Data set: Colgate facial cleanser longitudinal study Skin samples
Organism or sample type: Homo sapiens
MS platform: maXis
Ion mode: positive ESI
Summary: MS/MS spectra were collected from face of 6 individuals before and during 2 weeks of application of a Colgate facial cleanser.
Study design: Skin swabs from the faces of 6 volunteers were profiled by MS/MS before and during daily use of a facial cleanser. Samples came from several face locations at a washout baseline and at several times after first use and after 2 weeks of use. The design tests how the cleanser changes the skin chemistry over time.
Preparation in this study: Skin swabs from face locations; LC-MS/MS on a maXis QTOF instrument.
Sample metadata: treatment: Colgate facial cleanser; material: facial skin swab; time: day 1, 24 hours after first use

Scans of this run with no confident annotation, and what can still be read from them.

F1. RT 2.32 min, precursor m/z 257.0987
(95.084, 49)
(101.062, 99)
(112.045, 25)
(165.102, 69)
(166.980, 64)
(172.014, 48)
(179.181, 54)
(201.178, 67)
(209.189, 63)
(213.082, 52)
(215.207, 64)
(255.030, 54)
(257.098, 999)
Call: Tentative composition C10H18NaO6+. Another ion of the same compound would help confirm this.

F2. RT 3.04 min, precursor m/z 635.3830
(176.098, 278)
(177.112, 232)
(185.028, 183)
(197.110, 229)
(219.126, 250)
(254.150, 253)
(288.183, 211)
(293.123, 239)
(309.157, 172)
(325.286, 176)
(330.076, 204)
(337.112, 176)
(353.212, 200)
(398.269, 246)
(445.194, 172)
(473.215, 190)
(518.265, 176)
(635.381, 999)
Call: Tentative composition C28H59O15+. A better scan would help confirm this.

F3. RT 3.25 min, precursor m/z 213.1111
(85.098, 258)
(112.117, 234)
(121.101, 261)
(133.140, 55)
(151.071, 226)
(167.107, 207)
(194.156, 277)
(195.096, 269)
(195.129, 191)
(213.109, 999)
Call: Losses from the precursor: CH2O2 to 167.107. Small ions: 121.101 C9H13+. Formula: undetermined. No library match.

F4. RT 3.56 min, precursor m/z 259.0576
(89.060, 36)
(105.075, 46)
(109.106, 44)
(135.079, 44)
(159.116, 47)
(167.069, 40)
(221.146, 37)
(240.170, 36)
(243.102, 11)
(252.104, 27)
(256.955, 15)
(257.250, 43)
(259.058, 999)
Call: The ion is C12H12NaO5+. Another ion of the same compound would help confirm this.

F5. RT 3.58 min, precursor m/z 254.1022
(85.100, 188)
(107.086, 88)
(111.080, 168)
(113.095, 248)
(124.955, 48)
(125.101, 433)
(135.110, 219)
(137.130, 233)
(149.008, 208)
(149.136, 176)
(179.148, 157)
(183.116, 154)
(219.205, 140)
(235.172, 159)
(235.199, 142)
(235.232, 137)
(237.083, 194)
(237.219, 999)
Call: Small ions: 107.086 C8H11+, 85.100 C6H13+. Formula: undetermined. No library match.

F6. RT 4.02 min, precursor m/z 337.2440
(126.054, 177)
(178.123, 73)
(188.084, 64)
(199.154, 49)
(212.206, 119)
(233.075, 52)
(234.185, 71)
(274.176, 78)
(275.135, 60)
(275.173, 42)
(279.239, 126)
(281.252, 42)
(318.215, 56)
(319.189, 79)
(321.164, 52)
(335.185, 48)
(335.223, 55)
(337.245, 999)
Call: Tentative composition C17H34N2NaO3+. A better scan would help confirm this.

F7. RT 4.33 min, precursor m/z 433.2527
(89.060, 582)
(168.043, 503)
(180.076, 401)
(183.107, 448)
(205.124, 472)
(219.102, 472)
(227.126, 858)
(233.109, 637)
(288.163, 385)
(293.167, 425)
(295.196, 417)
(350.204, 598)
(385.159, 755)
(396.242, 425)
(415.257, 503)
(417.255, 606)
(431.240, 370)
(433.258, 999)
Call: Small ions: 89.060 C4H9O2+. Commonly read as 89.060 (polyethylene glycol unit), though other structures fit. Formula: undetermined. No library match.

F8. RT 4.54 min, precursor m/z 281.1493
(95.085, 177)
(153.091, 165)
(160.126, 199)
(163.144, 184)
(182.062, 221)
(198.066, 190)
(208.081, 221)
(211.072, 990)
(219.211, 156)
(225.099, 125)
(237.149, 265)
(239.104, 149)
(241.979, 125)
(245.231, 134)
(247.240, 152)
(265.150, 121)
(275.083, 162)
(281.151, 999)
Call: Losses from the precursor: C3H6 to 239.104. Small ions: 95.085 C7H11+. Tentative formulas, best first: C14H21N2O4+ (46% of fragment height). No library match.
